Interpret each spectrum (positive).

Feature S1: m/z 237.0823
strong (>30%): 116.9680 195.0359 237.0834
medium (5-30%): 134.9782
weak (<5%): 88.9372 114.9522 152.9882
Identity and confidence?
Likely calcium adduct ion: CaC8H21O3S+. Eluted at 7.9 min.

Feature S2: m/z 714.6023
strong (>30%): 669.5443 [C41H74NaO5+ (C2H7N lost)] 693.5457 714.6028 [precursor]
medium (5-30%): 313.2552 341.3052 [C21H41O3+] 367.3213 [C23H43O3+] 387.2932 629.5767 647.5629 [C41H75O5+ (C2H6NNa lost)] 653.5677 671.5628 688.5898 693.6010 697.5767 [C43H78NaO5+ (NH3 lost)]
Which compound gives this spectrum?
Tentative composition C43H81NNaO5+. This ion alone may not settle the call. Eluted at 8.1 min.

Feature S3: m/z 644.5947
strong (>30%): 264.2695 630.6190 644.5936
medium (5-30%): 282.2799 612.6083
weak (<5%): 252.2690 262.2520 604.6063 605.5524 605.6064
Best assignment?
The ion is C40H79NNaO3+. This ion alone may not settle the call. Eluted at 8.5 min.

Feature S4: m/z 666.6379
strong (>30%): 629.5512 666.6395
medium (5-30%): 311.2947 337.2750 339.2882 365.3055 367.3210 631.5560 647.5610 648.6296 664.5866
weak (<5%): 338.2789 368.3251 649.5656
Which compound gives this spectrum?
Tentative composition C42H84NO4+. Eluted at 8.1 min.

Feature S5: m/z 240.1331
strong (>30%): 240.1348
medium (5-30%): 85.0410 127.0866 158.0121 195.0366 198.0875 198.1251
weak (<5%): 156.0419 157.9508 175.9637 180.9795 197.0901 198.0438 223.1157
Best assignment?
Not annotated. Eluted at 8.8 min.

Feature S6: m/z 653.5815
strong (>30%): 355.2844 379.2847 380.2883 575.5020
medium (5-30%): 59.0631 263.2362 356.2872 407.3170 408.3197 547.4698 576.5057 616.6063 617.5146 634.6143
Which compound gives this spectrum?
The ion is C39H77N2O5+. This ion alone may not settle the call. Eluted at 8.0 min.

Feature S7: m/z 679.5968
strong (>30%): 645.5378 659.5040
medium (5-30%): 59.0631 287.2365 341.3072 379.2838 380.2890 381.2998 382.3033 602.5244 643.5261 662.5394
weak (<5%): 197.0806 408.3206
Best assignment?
Tentative composition C41H79N2O5+. This ion alone may not settle the call. Eluted at 8.1 min.

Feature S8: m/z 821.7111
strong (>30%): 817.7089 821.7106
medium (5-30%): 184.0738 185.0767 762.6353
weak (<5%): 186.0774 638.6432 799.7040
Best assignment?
Ion C46H98N2O7P+, likely [M+H]+ of C46H97N2O7P; structure open. Eluted at 8.3 min.

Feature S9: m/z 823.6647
strong (>30%): 823.6675 [precursor]
medium (5-30%): 640.6003 764.5941 [C43H84NNaO6P+ (C3H9N lost)] 786.6024
weak (<5%): 184.0733 821.0615
What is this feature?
Ion C46H93N2NaO6P+, likely [M+Na]+ of C46H93N2O6P; structure open. Class: Sphingolipids. Eluted at 8.1 min.

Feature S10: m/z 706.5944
strong (>30%): 706.5974 [precursor]
medium (5-30%): 407.3156 [C25H43O4+] 409.3317 [C25H45O4+] 601.5189 [C39H69O4+ (C4H11NO2 lost)] 657.5800 689.5725 [C43H77O6+ (NH3 lost)] 692.6215
weak (<5%): 59.0632 383.3161 [C23H43O4+] 395.3516 [C25H47O3+] 405.3006 [C25H41O4+] 411.3458 [C25H47O4+] 433.3313 [C27H45O4+] 675.5927
Annotation?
Tentative composition C43H80NO6+. Eluted at 8.6 min.

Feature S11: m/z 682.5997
strong (>30%): 672.6277 682.5988 [precursor]
medium (5-30%): 383.3157 [C23H43O4+] 409.3311 [C25H45O4+] 573.4892 577.5179 [C37H69O4+ (C4H11NO2 lost)] 607.5658 [C39H75O4+ (C2H5NO2 lost)]
weak (<5%): 341.3044 381.2998 [C23H41O4+] 664.6628
Annotation?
The ion is C41H80NO6+. Class: Glycerolipids. Eluted at 8.8 min.

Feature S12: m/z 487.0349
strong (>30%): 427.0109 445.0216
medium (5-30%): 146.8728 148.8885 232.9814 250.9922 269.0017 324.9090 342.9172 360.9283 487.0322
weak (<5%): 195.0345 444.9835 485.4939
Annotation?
Mass differences fit C2H2O to 445.0216, C2H4O2 to 427.0109. Eluted at 8.2 min.

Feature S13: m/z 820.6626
strong (>30%): 820.6653 [precursor]
medium (5-30%): 618.6183 732.5922 762.5988 780.6772 798.5766 798.6777
weak (<5%): 184.0732 264.2689 [C18H34N+] 313.2745 [C19H37O3+] 341.3077 [C24H39N+•] 600.6089 669.5479 720.5846
Best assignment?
Ion C47H91NNaO8+, likely [M+Na]+ of C47H91NO8; structure open. This ion alone may not settle the call. Eluted at 8.2 min.

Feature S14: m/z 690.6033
strong (>30%): 645.5441 [C41H73O5+ (C2H7N lost)]
medium (5-30%): 341.3046 [C21H41O3+] 389.3048 [C25H41O3+] 655.5637 [C43H75O4+ (H2O + NH3 lost)] 662.5235 662.6462 673.5783 [C43H77O5+ (NH3 lost)] 690.6061 [precursor]
weak (<5%): 264.2678 [C18H34N+] 644.6358 662.5811
Identity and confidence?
Tentative composition C43H80NO5+. Eluted at 8.4 min.

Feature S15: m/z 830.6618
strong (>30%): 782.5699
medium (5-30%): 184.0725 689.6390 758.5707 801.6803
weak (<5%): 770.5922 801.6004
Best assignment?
Tentative composition C47H93NO8P+. Eluted at 8.9 min.

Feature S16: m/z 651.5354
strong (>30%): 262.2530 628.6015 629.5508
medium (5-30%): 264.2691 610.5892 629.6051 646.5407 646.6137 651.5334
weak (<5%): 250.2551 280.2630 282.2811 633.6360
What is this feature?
Tentative composition C41H72NaO4+. This ion alone may not settle the call. Some main peaks are unassigned, so the spectrum may be mixed. Eluted at 8.1 min.

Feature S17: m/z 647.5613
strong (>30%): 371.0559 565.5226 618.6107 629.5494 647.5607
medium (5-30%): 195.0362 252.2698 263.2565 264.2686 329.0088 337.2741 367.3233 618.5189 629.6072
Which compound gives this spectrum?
Tentative composition C41H75O5+. Eluted at 8.1 min.

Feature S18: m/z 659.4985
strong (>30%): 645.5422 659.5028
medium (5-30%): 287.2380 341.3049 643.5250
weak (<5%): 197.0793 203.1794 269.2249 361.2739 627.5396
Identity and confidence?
Tentative composition C39H72KO5+. This ion alone may not settle the call. Some main peaks are unassigned, so the spectrum may be mixed. Eluted at 8.0 min.

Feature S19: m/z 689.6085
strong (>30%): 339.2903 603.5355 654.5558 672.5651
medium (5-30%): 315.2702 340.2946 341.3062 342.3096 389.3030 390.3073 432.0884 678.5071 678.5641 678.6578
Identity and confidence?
Tentative composition C44H81O5+. Eluted at 8.0 min.

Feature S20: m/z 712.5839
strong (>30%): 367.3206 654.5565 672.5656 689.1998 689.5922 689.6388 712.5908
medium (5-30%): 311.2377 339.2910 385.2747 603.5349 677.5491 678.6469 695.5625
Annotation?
Likely siloxane background ion. A better scan would help confirm this. Eluted at 8.0 min.

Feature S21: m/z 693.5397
strong (>30%): 669.5452
medium (5-30%): 341.3061 [C21H41O3+] 387.2863 [C23H40NaO3+] 618.6132 629.5495 647.5621 653.5518 671.5610 688.5986 693.5435 [precursor]
weak (<5%): 313.2508 371.0534 565.5250 629.6081
Which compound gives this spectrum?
Tentative composition C43H74NaO5+. Eluted at 8.1 min.

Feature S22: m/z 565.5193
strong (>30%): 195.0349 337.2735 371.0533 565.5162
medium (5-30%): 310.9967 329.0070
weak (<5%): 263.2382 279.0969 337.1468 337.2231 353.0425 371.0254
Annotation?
Tentative composition C36H69O4+. Some main peaks are unassigned, so the spectrum may be mixed. Eluted at 8.1 min.

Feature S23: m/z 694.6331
strong (>30%): 633.5847 [C41H77O4+ (C2H7NO lost)] 648.4647 649.4711 649.5182 659.6005 [C43H79O4+ (H2O + NH3 lost)]
medium (5-30%): 313.2739 [C19H37O3+] 339.2904 [C21H39O3+] 367.3177 369.3382 395.3496 [C25H47O3+] 579.5356 [C37H71O4+ (C6H13NO lost)] 632.6367 [C42H82NO2+ (CH2O3 lost)] 668.6205 [C41H82NO5+ (C2H2 lost)] 694.6362 [precursor]
Identity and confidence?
Tentative composition C43H84NO5+. Class: Glycerolipids. Eluted at 8.9 min.

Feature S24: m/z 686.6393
strong (>30%): 646.6501 686.6420 [precursor]
medium (5-30%): 264.2690 [C18H34N+] 628.6410 [C43H82NO+ (H3NaO2 lost)] 664.6641
weak (<5%): 252.2694 278.2834 282.2803 [C18H36NO+] 647.5533 664.4659
What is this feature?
A weak lead: Cer 43:1;O2, C43H85NO3, [M+Na]+. This ion alone may not settle the call. Eluted at 9.1 min.

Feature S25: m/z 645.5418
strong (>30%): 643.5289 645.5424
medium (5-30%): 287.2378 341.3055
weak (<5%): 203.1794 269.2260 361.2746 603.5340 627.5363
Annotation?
Tentative composition C41H73O5+. Eluted at 8.0 min.

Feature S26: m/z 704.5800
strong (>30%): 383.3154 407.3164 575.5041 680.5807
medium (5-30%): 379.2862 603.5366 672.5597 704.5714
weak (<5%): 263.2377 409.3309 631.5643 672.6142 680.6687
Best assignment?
Ranked ion formulas (unconfirmed): C43H78NO6+ 0.23. Eluted at 8.5 min.

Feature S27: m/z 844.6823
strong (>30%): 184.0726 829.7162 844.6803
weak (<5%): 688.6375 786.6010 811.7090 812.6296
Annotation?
The ion is C48H95NO8P+. Eluted at 8.5 min.

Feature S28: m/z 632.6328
strong (>30%): 264.2693 [C18H34N+] 632.6346 [precursor]
medium (5-30%): 282.2790 [C18H36NO+] 313.2744 341.3059 579.5349 614.6243 [C42H80NO+ (H2O lost)]
weak (<5%): 252.2685 [C17H34N+] 368.3884 602.6251 [C41H80NO+ (CH2O lost)] 630.6397
What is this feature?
Tentative composition C42H82NO2+. Eluted at 8.3 min.

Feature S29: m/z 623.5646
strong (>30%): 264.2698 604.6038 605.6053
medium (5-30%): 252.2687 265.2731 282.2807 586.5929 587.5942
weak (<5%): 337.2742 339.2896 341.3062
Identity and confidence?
Tentative composition C39H75O5+. Some main peaks are unassigned, so the spectrum may be mixed. Eluted at 8.5 min.

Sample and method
Source: Rattus norvegicus
Preparation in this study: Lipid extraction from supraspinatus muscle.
Time: 0 days after surgery
Health: rotator cuff tear
Setting: right shoulder
Material: supraspinatus muscle
Title: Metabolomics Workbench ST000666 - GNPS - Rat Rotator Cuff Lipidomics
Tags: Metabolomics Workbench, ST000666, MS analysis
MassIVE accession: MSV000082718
